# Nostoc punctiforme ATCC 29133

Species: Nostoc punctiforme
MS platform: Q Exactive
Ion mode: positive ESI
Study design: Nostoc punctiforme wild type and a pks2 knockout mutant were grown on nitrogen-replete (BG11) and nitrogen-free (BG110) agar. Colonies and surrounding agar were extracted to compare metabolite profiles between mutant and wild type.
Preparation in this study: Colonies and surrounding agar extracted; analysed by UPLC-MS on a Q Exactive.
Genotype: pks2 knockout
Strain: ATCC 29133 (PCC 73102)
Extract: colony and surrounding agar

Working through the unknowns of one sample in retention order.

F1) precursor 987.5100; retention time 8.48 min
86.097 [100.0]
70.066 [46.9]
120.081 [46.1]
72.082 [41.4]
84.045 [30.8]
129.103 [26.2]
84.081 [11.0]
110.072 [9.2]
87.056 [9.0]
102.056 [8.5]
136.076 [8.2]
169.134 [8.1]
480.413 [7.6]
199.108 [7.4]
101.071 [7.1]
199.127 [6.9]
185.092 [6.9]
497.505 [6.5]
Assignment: By mass alone: 120.081 C8H10N+, 102.056 C4H8NO2+, 101.071 C4H9N2O+, 87.056 C3H7N2O+, 86.097 C5H12N+, 84.081 C5H10N+, 84.045 C4H6NO+, 72.082 C4H10N+, 70.066 C4H8N+.

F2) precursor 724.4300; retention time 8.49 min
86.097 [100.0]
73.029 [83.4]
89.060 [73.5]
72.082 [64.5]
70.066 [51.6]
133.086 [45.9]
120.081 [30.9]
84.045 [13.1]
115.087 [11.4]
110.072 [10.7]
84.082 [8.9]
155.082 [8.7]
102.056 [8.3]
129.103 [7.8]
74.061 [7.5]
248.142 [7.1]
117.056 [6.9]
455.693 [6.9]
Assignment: By mass alone: 120.081 C8H10N+, 117.056 C5H9O3+, 115.087 C5H11N2O+, 102.056 C4H8NO2+, 89.060 C4H9O2+, 86.097 C5H12N+, 84.082 C5H10N+, 84.045 C4H6NO+, 74.061 C3H8NO+, 73.029 C3H5O2+, 72.082 C4H10N+, 70.066 C4H8N+.

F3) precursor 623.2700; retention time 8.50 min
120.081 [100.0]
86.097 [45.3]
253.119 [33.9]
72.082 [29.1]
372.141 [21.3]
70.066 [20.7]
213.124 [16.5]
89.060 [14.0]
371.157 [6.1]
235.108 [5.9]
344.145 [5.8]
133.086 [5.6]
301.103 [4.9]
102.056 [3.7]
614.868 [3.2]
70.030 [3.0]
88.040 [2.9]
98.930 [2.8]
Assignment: By mass alone: 120.081 C8H10N+, 89.060 C4H9O2+, 86.097 C5H12N+, 72.082 C4H10N+, 70.066 C4H8N+.

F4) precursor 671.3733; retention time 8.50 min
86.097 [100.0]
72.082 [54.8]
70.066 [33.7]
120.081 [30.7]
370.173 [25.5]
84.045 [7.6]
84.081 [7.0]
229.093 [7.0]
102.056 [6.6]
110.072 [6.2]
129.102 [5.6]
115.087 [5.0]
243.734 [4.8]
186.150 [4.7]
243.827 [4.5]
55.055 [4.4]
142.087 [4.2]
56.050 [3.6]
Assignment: By mass alone: 120.081 C8H10N+, 102.056 C4H8NO2+, 86.097 C5H12N+, 84.081 C5H10N+, 84.045 C4H6NO+, 72.082 C4H10N+, 70.066 C4H8N+.

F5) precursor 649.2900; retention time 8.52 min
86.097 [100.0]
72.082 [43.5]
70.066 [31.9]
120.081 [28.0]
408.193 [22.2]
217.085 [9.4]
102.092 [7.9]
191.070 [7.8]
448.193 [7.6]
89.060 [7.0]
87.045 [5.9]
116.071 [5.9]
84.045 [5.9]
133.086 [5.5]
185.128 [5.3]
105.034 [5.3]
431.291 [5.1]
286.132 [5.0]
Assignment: By mass alone: 120.081 C8H10N+, 116.071 C5H10NO2+, 89.060 C4H9O2+, 87.045 C4H7O2+, 86.097 C5H12N+, 84.045 C4H6NO+, 72.082 C4H10N+, 70.066 C4H8N+.

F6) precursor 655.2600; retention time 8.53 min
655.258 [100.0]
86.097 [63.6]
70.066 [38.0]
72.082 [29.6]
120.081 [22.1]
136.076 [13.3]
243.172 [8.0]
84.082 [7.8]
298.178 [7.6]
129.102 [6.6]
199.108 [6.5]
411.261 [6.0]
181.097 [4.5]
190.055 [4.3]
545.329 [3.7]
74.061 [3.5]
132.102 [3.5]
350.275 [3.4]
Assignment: By mass alone: 120.081 C8H10N+, 86.097 C5H12N+, 84.082 C5H10N+, 74.061 C3H8NO+, 72.082 C4H10N+, 70.066 C4H8N+.

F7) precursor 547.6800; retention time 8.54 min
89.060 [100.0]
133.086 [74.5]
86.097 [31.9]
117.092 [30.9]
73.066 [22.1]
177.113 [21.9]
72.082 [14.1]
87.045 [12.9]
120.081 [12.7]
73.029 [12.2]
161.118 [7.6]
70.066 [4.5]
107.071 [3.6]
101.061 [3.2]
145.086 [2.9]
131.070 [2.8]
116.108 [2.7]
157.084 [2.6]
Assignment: By mass alone: 120.081 C8H10N+, 89.060 C4H9O2+, 87.045 C4H7O2+, 86.097 C5H12N+, 73.066 C4H9O+, 73.029 C3H5O2+, 72.082 C4H10N+.

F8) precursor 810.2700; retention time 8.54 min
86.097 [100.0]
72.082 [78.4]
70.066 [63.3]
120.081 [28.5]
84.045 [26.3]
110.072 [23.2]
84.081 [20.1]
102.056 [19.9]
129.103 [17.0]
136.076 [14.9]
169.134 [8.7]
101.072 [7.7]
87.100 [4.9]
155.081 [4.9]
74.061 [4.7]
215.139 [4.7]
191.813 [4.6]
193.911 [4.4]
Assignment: By mass alone: 120.081 C8H10N+, 102.056 C4H8NO2+, 101.072 C4H9N2O+, 86.097 C5H12N+, 84.081 C5H10N+, 84.045 C4H6NO+, 72.082 C4H10N+, 70.066 C4H8N+.
